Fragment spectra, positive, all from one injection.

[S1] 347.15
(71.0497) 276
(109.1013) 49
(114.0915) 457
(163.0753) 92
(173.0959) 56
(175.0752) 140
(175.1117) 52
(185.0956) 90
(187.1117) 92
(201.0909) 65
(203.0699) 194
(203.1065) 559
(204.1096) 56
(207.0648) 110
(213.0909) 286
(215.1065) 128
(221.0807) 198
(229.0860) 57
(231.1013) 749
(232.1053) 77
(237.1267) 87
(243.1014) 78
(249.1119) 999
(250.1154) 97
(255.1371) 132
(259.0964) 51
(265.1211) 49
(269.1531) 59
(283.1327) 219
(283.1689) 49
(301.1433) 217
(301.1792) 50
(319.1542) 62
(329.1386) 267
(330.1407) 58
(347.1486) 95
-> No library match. No confident formula. Fragments with one fitting formula: 114.0915 C6H12NO+, 71.0497 C4H7O+. RT = 146 s

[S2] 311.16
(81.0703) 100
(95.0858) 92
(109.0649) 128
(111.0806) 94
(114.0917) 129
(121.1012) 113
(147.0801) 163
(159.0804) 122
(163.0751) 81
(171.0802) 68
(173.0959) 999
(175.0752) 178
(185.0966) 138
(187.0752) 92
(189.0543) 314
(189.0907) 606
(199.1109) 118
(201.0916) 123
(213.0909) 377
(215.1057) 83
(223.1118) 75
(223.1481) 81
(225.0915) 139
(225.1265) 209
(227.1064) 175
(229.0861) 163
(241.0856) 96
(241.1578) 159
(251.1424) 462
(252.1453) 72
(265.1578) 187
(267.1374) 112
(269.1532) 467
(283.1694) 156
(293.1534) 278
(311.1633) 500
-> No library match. No confident formula. Fragments with one fitting formula: 114.0917 C6H12NO+, 111.0806 C7H11O+, 109.0649 C7H9O+, 95.0858 C7H11+, 81.0703 C6H9+. RT = 148 s

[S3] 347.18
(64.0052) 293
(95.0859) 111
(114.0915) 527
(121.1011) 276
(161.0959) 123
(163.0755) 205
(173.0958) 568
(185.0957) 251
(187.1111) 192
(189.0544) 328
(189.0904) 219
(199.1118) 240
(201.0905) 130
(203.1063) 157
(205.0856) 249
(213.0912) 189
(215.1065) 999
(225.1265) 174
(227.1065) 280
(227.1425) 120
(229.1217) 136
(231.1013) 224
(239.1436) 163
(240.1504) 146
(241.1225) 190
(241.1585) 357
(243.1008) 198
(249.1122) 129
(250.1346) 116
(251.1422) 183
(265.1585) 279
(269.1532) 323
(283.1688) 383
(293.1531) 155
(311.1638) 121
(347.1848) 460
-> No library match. No confident formula. Fragments with one fitting formula: 114.0915 C6H12NO+, 95.0859 C7H11+. RT = 148 s

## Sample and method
Sample origin: Euphorbiaceae
Instrument: Q-Exactive Plus
Study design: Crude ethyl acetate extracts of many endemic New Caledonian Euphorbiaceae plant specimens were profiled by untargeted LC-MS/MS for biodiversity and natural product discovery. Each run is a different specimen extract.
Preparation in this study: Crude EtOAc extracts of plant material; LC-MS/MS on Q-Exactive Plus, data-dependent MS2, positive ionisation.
Setting: New Caledonia
Extract: ethyl acetate
Material: plant crude extract
Method: Q-Exactive Plus, ddMS2, positive mode
Study: New Caledonian Euphorbiaceae part2
Repository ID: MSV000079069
